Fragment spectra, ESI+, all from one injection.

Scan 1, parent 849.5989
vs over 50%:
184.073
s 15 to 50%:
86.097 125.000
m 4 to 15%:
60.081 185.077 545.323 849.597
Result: Fragments with one fitting formula: 86.097 C5H12N+, 60.081 C3H10N+. Eluted at 4.7 min.

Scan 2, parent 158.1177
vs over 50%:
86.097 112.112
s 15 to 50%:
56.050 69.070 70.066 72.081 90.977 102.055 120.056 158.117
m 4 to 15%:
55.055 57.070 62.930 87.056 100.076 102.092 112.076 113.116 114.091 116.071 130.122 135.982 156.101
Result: Likely formula C8H15NO2 ([M+H]+, ion C8H16NO2+). (p = 0.85). Eluted at 4.9 min.
Candidates for C8H15NO2 [M+H]+, with the chance of each: 2-(ethenylamino)-4-methylpentanoic acid, C=CNC(CC(C)C)C(=O)O: 0.13; 2-methyl-4-(2-methylpropyl)-1,3-oxazolidin-5-one, CC(C)CC1NC(C)OC1=O: 0.04; not listed: 0.83
Assigned peaks: 158.117 = C8H16NO2+ precursor; 130.122 = C7H16NO+ (loss of CO); 116.071 = C5H10NO2+ (loss of C3H6); 114.091 = C6H12NO+ (loss of C2H4O); 112.112 = C7H14N+ (loss of CH2O2); 112.076 = C6H10NO+ (loss of C2H6O); 102.092 = C5H12NO+ (loss of C3H4O); 102.055 = C4H8NO2+ (loss of C4H8); 100.076 = C5H10NO+ (loss of C3H6O); 86.097 = C5H12N+ (loss of C3H4O2); 72.081 = C4H10N+ (loss of C4H6O2); 70.066 = C4H8N+ (loss of C4H8O2); 69.070 = C5H9+ (loss of C3H7NO2); 57.070 = C4H9+ (loss of C4H7NO2); 56.050 = C3H6N+ (loss of C5H10O2); 55.055 = C4H7+ (loss of C4H9NO2)

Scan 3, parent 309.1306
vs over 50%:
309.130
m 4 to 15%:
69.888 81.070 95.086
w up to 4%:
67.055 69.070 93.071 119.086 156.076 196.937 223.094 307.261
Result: Likely formula C14H22O6 ([M+Na]+, ion C14H22NaO6+). This ion alone may not settle the call. (p = 0.80). Eluted at 4.7 min.
Assigned peaks: 309.130 = C14H22NaO6+ precursor; 223.094 = C10H16NaO4+ (loss of C4H6O2); 119.086 = C9H11+ (loss of C5H11NaO6); 95.086 = C7H11+; 93.071 = C7H9+; 81.070 = C6H9+; 69.070 = C5H9+; 67.055 = C5H7+

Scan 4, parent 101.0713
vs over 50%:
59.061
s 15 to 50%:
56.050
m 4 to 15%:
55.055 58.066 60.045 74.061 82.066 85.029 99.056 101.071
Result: Likely formula C4H8N2O ([M+H]+, ion C4H9N2O+). (p = 0.82). Eluted at 4.7 min.
Assigned peaks: 101.071 = C4H9N2O+ precursor; 74.061 = C3H8NO+ (loss of HCN); 60.045 = C2H6NO+ (loss of C2H3N); 59.061 = C2H7N2+ (loss of C2H2O); 58.066 = C3H8N+ (loss of HNCO); 56.050 = C3H6N+ (loss of CH3NO)

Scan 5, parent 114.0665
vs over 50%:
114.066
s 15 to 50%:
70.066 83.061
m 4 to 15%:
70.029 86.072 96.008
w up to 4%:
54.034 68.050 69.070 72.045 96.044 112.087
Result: Ion formula C4H8N3O+; adduct and structure open. Eluted at 5.0 min.

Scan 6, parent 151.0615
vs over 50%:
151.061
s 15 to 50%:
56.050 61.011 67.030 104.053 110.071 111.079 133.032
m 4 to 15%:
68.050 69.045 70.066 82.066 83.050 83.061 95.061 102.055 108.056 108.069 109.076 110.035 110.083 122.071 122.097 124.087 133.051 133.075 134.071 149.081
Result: Tentative composition C6H7N4O+. Eluted at 5.0 min.

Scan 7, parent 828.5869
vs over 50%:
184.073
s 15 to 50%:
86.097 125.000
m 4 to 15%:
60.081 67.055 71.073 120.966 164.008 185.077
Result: Tentative composition C47H84NNaO7P+. This ion alone may not settle the call. (p = 0.73). Eluted at 4.7 min.
Assigned peaks: 164.008 = C2H8NNaO4P+; 86.097 = C5H12N+; 67.055 = C5H7+; 60.081 = C3H10N+

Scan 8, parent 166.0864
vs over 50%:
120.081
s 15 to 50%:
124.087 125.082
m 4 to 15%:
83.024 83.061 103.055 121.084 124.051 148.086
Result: Likely Phenylalanine, NC(Cc1ccccc1)C(=O)O (C9H11NO2, [M+H]+). (p = 0.88). Eluted at 4.9 min.
Candidates for C9H11NO2 [M+H]+, with the chance of each: Phenylalanine, NC(Cc1ccccc1)C(=O)O: 0.88; not listed: 0.12
Assigned peaks: 120.081 = C8H10N+ phenylalanine immonium; 103.055 = C8H7+ (loss of CH5NO2)

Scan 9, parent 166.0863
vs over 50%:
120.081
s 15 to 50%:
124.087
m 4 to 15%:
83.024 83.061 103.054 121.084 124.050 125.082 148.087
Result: Likely Phenylalanine, NC(Cc1ccccc1)C(=O)O (C9H11NO2, [M+H]+). Class: Carboxylic acids and derivatives. (p = 0.89). Eluted at 4.7 min.
Candidates for C9H11NO2 [M+H]+, with the chance of each: Phenylalanine, NC(Cc1ccccc1)C(=O)O: 0.89; not listed: 0.11
Assigned peaks: 120.081 = C8H10N+ phenylalanine immonium; 103.054 = C8H7+ (loss of CH5NO2)

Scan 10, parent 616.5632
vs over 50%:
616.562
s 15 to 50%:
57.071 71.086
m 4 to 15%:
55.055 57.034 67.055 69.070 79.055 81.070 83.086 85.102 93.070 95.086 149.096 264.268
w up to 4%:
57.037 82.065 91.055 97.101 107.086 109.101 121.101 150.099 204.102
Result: Tentative composition C38H75NNaO3+. (p = 0.54). Eluted at 4.8 min.
Assigned peaks: 616.562 = C38H75NNaO3+ precursor; 264.268 = C16H35NNa+; 149.096 = C10H13O+; 121.101 = C9H13+; 109.101 = C8H13+; 107.086 = C8H11+; 97.101 = C7H13+; 95.086 = C7H11+; 93.070 = C7H9+; 91.055 = C7H7+; 85.102 = C6H13+; 83.086 = C6H11+; 82.065 = C5H8N+; 81.070 = C6H9+; 79.055 = C6H7+; 71.086 = C5H11+; 69.070 = C5H9+; 67.055 = C5H7+; 57.071 = C4H9+; 57.034 = C3H5O+; 55.055 = C4H7+

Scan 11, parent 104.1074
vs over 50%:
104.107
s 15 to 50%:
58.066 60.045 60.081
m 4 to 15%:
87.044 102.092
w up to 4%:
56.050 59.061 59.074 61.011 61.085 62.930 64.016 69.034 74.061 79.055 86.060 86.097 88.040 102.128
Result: Tentative composition C5H14NO+. (p = 0.83). Eluted at 5.0 min.
Assigned peaks: 104.107 = C5H14NO+ precursor; 86.097 = C5H12N+ (loss of H2O); 74.061 = C3H8NO+ (loss of C2H6); 60.081 = C3H10N+ (loss of C2H4O); 60.045 = C2H6NO+ (loss of C3H8); 58.066 = C3H8N+ (loss of C2H6O); 56.050 = C3H6N+ (loss of C2H8O)

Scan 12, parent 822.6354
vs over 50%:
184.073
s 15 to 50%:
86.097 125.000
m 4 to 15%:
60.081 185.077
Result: Probably PC O-40:5, C48H88NO7P, as [M+H]+. (p = 0.89). Eluted at 4.7 min.
Assigned peaks: 184.073 = C5H15NO4P+; 125.000 = C2H6O4P+; 86.097 = C5H12N+; 60.081 = C3H10N+

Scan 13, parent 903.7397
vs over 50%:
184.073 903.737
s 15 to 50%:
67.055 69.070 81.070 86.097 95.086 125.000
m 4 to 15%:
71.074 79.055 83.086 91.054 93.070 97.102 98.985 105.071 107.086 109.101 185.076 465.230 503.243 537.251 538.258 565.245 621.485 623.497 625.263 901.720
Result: Fragments with one fitting formula: 109.101 C8H13+, 107.086 C8H11+, 97.102 C7H13+, 95.086 C7H11+, 93.070 C7H9+, 91.054 C7H7+, 86.097 C5H12N+, 83.086 C6H11+, 81.070 C6H9+, 79.055 C6H7+, 69.070 C5H9+, 67.055 C5H7+. Eluted at 4.7 min.

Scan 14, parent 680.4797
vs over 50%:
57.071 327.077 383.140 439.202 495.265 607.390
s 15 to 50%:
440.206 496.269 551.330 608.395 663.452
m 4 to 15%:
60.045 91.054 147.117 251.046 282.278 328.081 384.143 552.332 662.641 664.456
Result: Likely Tris(2,4-di-tert-butylphenyl)phosphate, CC(C)(C)c1ccc(OP(=O)(Oc2ccc(C(C)(C)C)cc2C(C)(C)C)Oc2ccc(C(C)(C)C)cc2C(C)(C)C)c(C(C)(C)C)c1 (C42H63O4P, [M+NH4]+). (p = 0.72). Eluted at 4.9 min.
Candidates for C42H63O4P [M+NH4]+, with the chance of each: Tris(2,4-di-tert-butylphenyl)phosphate, CC(C)(C)c1ccc(OP(=O)(Oc2ccc(C(C)(C)C)cc2C(C)(C)C)Oc2ccc(C(C)(C)C)cc2C(C)(C)C)c(C(C)(C)C)c1: 0.72; not listed: 0.28
Assigned peaks: 663.452 = C42H64O4P+ (loss of NH3); 607.390 = C38H56O4P+ (loss of C4H11N); 551.330 = C34H48O4P+ (loss of C8H19N); 495.265 = C30H40O4P+ (loss of C12H27N); 439.202 = C26H32O4P+; 383.140 = C22H24O4P+; 327.077 = C18H16O4P+; 251.046 = C12H12O4P+; 147.117 = C11H15+; 91.054 = C7H7+; 57.071 = C4H9+ (piece *C(C)(C)C)

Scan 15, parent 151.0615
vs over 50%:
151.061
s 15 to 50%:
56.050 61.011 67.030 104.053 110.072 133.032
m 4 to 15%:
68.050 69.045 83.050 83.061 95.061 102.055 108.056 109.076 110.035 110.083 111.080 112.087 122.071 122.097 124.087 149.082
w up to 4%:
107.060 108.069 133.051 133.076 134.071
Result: Tentative composition C6H7N4O+. Eluted at 4.8 min.

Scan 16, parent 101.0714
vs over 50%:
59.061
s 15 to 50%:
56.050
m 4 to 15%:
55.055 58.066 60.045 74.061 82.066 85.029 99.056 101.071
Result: Likely formula C4H8N2O ([M+H]+, ion C4H9N2O+). (p = 0.82). Eluted at 4.9 min.
Assigned peaks: 101.071 = C4H9N2O+ precursor; 74.061 = C3H8NO+ (loss of HCN); 60.045 = C2H6NO+ (loss of C2H3N); 59.061 = C2H7N2+ (loss of C2H2O); 58.066 = C3H8N+ (loss of HNCO); 56.050 = C3H6N+ (loss of CH3NO)

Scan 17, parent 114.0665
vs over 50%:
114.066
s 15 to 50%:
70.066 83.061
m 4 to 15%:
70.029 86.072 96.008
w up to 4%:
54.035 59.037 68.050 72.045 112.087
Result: Ion formula C4H8N3O+; adduct and structure open. Eluted at 4.7 min.

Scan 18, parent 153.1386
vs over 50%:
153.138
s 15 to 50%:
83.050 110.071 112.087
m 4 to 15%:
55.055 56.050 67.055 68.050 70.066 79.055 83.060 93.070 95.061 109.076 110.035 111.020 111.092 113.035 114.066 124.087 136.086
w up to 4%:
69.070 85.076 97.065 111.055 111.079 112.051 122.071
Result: Tentative composition C9H17N2+. This scan alone may not settle the call. Eluted at 5.0 min.

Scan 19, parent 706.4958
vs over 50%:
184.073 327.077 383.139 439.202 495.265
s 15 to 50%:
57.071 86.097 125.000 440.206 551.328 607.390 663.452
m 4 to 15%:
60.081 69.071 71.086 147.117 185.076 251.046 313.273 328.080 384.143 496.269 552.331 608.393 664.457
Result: Fragments with one fitting formula: 147.117 C11H15+, 86.097 C5H12N+, 71.086 C5H11+, 60.081 C3H10N+, 57.071 C4H9+. Eluted at 4.9 min.

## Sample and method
Sample origin: Mus musculus
Mass spectrometer: Q Exactive Plus
Study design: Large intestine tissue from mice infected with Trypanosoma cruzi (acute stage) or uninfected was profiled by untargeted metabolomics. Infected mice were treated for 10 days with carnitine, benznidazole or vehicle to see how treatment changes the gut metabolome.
Treatment: vehicle
Intestine segment position: B
Material: large intestine tissue
Time: 10 days of treatment
Health: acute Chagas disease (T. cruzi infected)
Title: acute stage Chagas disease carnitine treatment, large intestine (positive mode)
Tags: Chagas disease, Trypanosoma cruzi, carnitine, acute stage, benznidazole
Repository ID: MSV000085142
